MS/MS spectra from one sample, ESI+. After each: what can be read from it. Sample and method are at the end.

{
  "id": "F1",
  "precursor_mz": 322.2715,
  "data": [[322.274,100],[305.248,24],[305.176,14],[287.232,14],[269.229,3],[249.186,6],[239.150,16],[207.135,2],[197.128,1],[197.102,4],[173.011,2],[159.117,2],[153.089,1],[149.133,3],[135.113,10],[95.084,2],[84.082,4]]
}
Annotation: Low-mass fragments fit 84.082 C5H10N+. Retention time: 110 s.

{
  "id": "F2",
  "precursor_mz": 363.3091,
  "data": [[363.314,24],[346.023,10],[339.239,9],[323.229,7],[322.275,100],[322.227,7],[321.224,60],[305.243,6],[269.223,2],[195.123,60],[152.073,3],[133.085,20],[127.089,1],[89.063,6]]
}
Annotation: Best ion formula, uncertain: C20H43O5+. Much of the strong signal is not assigned to this ion. Retention time: 111 s.

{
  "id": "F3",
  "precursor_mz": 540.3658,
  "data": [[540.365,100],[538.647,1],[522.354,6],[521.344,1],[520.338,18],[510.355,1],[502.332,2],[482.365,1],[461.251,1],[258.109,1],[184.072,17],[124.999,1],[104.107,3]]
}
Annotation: Best ion formula, uncertain: C26H55NO8P+. Likely class: Glycerophospholipids. Confidence 0.86. Retention time: 112 s.
Peak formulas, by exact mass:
  104.107 C5H14NO+
  124.999 C2H6O4P+
  184.072 C5H15NO4P+
  258.109 C8H21NO6P+
  510.355 C25H53NO7P+
  522.354 C26H53NO7P+
  540.365 precursor

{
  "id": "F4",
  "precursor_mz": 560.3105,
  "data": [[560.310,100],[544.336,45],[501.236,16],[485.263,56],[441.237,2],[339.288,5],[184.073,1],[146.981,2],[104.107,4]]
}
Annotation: Best ion formula, uncertain: C26H52KNO7P+. A better scan would help confirm this. Retention time: 114 s.

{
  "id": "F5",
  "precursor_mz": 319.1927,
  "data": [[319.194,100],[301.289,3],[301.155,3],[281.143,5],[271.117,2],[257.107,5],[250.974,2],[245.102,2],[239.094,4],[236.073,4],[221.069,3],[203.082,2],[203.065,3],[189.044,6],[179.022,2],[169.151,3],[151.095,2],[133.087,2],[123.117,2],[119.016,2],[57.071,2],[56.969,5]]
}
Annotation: Low-mass fragments fit 123.117 C9H15+. Retention time: 116 s.

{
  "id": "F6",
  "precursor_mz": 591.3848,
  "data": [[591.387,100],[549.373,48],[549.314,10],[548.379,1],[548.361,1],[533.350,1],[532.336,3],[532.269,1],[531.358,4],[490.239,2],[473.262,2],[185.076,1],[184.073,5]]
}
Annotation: Best ion formula, uncertain: C29H60KO9+. This ion alone may not settle the call. Retention time: 119 s.

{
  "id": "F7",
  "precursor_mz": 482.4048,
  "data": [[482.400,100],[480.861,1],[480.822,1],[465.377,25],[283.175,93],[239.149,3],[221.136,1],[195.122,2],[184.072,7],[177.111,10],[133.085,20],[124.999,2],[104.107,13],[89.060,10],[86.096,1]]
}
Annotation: Neutral losses: NH3 to 465.377. Low-mass fragments fit 104.107 C5H14NO+, 89.060 C4H9O2+. Retention time: 121 s.

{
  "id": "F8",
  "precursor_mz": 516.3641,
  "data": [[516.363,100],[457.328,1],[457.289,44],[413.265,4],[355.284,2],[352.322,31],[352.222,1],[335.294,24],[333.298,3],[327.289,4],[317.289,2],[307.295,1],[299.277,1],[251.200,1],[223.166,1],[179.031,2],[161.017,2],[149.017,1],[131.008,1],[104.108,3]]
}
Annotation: Neutral losses: C3H9N to 457.289. Low-mass fragments fit 104.108 C5H14NO+. Retention time: 124 s.

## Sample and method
Organism or sample type: Mus musculus
Time: 10 months
Treatment: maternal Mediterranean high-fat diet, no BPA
Material: plasma
Dataset: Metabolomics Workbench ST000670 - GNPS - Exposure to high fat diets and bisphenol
